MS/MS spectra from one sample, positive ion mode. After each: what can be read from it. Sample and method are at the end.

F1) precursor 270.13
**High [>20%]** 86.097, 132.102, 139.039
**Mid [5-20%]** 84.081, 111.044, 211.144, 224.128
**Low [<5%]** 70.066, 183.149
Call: By mass alone: 132.102 C6H14NO2+, 86.097 C5H12N+, 84.081 C5H10N+. Possible markers: 86.097 (leucine or isoleucine immonium). Retention time: 32 s.

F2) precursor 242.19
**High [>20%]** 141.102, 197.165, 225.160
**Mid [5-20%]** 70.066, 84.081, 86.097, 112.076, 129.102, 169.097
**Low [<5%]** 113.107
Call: By mass alone: 86.097 C5H12N+, 84.081 C5H10N+, 70.066 C4H8N+. Possible markers: 84.081 (lysine or pipecolate immonium). Retention time: 26 s.

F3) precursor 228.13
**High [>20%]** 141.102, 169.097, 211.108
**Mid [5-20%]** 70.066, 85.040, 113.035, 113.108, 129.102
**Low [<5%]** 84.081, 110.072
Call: No annotation. Retention time: 31 s.

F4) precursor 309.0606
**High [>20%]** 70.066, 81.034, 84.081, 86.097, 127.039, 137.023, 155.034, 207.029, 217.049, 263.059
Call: By mass alone: 127.039 C6H7O3+, 86.097 C5H12N+, 84.081 C5H10N+, 81.034 C5H5O+, 70.066 C4H8N+. Possible markers: 86.097 (leucine or isoleucine immonium), 84.081 (lysine or pipecolate immonium), 70.066 (proline immonium). Retention time: 30 s.

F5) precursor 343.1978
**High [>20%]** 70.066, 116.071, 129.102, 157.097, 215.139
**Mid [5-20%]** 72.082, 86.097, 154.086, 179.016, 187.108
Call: By mass alone: 129.102 C6H13N2O+, 116.071 C5H10NO2+, 86.097 C5H12N+, 72.082 C4H10N+. Retention time: 34 s.

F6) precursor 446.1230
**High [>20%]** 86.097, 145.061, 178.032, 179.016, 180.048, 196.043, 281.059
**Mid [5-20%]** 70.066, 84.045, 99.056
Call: By mass alone: 99.056 C4H7N2O+, 86.097 C5H12N+, 84.045 C4H6NO+, 70.066 C4H8N+. Possible markers: 86.097 (leucine or isoleucine immonium), 84.045 (glutamate or glutamine fragment), 70.066 (proline immonium). Retention time: 25 s.

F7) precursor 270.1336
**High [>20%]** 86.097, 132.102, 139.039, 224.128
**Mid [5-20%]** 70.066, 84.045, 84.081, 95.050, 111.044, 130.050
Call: By mass alone: 111.044 C6H7O2+, 95.050 C6H7O+, 86.097 C5H12N+, 84.081 C5H10N+, 84.045 C4H6NO+, 70.066 C4H8N+. Possible markers: 86.097 (leucine or isoleucine immonium), 84.045 (glutamate or glutamine fragment). Retention time: 28 s.

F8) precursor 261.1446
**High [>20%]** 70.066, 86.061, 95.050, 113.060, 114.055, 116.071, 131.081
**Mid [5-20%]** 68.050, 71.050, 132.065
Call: By mass alone: 116.071 C5H10NO2+, 114.055 C5H8NO2+, 113.060 C6H9O2+, 95.050 C6H7O+, 86.061 C4H8NO+, 71.050 C4H7O+, 70.066 C4H8N+, 68.050 C4H6N+. Possible markers: 70.066 (proline immonium). Retention time: 22 s.

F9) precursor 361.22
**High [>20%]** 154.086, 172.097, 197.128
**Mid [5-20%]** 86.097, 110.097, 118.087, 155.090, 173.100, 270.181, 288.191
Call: By mass alone: 118.087 C5H12NO2+, 110.097 C7H12N+, 86.097 C5H12N+. Retention time: 34 s.

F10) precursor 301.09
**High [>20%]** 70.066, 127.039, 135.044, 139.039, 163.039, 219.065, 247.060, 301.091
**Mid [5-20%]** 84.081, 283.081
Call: By mass alone: 127.039 C6H7O3+, 84.081 C5H10N+, 70.066 C4H8N+. Possible markers: 84.081 (lysine or pipecolate immonium), 70.066 (proline immonium). Retention time: 24 s.

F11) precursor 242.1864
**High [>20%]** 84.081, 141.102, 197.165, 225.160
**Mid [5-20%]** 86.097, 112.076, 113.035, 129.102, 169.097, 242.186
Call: By mass alone: 129.102 C6H13N2O+, 113.035 C4H5N2O2+, 112.076 C6H10NO+, 86.097 C5H12N+, 84.081 C5H10N+. Possible markers: 84.081 (lysine or pipecolate immonium). Retention time: 32 s.

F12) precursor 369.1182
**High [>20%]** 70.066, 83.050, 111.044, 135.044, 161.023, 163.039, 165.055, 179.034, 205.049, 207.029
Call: By mass alone: 111.044 C6H7O2+, 83.050 C5H7O+, 70.066 C4H8N+. Possible markers: 70.066 (proline immonium). Retention time: 37 s.

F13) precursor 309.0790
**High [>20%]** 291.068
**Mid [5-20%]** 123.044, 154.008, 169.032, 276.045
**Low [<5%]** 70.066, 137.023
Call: By mass alone: 123.044 C7H7O2+. Retention time: 33 s.

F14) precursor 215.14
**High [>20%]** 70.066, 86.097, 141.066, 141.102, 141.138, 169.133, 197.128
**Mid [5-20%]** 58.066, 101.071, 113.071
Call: By mass alone: 113.071 C5H9N2O+, 101.071 C4H9N2O+, 86.097 C5H12N+, 70.066 C4H8N+. Possible markers: 86.097 (leucine or isoleucine immonium), 70.066 (proline immonium). Retention time: 31 s.

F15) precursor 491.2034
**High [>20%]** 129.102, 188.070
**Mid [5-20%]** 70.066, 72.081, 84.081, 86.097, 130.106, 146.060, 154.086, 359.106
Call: By mass alone: 154.086 C8H12NO2+, 129.102 C6H13N2O+, 86.097 C5H12N+, 84.081 C5H10N+, 72.081 C4H10N+. Retention time: 36 s.

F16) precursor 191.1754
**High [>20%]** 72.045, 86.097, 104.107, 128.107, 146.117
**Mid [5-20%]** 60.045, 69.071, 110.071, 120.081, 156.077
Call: By mass alone: 104.107 C5H14NO+, 86.097 C5H12N+. Possible markers: 104.107 (choline), 86.097 (leucine or isoleucine immonium). Retention time: 23 s.

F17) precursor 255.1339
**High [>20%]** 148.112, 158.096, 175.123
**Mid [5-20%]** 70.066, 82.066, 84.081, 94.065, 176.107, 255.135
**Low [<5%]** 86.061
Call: By mass alone: 94.065 C6H8N+, 84.081 C5H10N+, 82.066 C5H8N+, 70.066 C4H8N+. Possible markers: 84.081 (lysine or pipecolate immonium). Retention time: 29 s.

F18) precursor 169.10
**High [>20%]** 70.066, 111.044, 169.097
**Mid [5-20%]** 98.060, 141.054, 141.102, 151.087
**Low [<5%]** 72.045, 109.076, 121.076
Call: Unknown. Retention time: 25 s.

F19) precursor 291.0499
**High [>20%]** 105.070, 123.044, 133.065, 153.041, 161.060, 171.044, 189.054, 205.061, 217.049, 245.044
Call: By mass alone: 133.065 C9H9O+, 123.044 C7H7O2+, 105.070 C8H9+. Retention time: 27 s.

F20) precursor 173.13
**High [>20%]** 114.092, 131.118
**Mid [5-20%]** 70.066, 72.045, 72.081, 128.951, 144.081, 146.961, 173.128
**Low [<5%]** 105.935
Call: By mass alone: 131.118 C6H15N2O+, 114.092 C6H12NO+, 72.081 C4H10N+, 72.045 C3H6NO+, 70.066 C4H8N+. Retention time: 25 s.

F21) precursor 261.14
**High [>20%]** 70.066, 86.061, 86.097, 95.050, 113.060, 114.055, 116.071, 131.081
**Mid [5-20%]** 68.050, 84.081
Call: By mass alone: 116.071 C5H10NO2+, 114.055 C5H8NO2+, 86.097 C5H12N+, 86.061 C4H8NO+, 84.081 C5H10N+, 70.066 C4H8N+, 68.050 C4H6N+. Possible markers: 86.097 (leucine or isoleucine immonium), 84.081 (lysine or pipecolate immonium), 70.066 (proline immonium). Retention time: 26 s.

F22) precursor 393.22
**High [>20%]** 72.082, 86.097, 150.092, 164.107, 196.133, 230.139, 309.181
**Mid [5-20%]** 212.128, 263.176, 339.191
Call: By mass alone: 150.092 C9H12NO+, 86.097 C5H12N+. Possible markers: 86.097 (leucine or isoleucine immonium). Retention time: 34 s.

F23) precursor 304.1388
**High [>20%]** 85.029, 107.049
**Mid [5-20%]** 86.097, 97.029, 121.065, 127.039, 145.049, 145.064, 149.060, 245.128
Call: By mass alone: 121.065 C8H9O+, 107.049 C7H7O+, 97.029 C5H5O2+, 86.097 C5H12N+, 85.029 C4H5O2+. Retention time: 34 s.

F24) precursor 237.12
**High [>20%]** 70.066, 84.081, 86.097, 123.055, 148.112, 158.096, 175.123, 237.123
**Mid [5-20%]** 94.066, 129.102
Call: By mass alone: 129.102 C6H13N2O+, 94.066 C6H8N+, 86.097 C5H12N+, 84.081 C5H10N+, 70.066 C4H8N+. Possible markers: 86.097 (leucine or isoleucine immonium), 84.081 (lysine or pipecolate immonium), 70.066 (proline immonium). Retention time: 28 s.

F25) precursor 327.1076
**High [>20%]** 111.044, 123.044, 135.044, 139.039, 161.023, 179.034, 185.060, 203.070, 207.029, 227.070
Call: By mass alone: 123.044 C7H7O2+, 111.044 C6H7O2+. Retention time: 33 s.

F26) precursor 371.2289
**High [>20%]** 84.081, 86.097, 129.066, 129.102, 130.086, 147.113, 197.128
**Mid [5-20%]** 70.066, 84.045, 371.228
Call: By mass alone: 130.086 C6H12NO2+, 129.102 C6H13N2O+, 129.066 C5H9N2O2+, 86.097 C5H12N+, 84.081 C5H10N+, 84.045 C4H6NO+, 70.066 C4H8N+. Possible markers: 86.097 (leucine or isoleucine immonium), 84.081 (lysine or pipecolate immonium), 70.066 (proline immonium). Retention time: 27 s.

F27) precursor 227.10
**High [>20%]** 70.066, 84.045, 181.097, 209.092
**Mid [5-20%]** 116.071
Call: By mass alone: 116.071 C5H10NO2+, 84.045 C4H6NO+, 70.066 C4H8N+. Possible markers: 84.045 (glutamate or glutamine fragment), 70.066 (proline immonium). Retention time: 23 s.

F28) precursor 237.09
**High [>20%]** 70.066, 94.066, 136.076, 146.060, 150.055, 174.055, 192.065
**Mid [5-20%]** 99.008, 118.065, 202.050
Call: Likely calcium adduct ion: CaC7H19NO5+. Estimated probability 0.56. Retention time: 23 s.

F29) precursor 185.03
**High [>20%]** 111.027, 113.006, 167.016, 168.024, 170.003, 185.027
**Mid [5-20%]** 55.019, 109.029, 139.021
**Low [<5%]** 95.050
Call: No confident match or formula. Retention time: 24 s.

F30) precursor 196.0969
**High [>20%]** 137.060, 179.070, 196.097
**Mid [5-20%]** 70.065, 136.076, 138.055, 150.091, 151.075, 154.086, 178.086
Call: By mass alone: 70.065 C4H8N+. Retention time: 34 s.

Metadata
Species: Penicillium sp.
Mass spectrometer: Q-Exactive Plus
Preparation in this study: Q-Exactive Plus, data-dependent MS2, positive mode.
Method: Q-Exactive Plus, ddMS2, positive mode
Medium: potato dextrose broth, SPE-depleted
Dataset: Penicillium sp SPE DepletedMedia
Keywords: Penicillium
Repository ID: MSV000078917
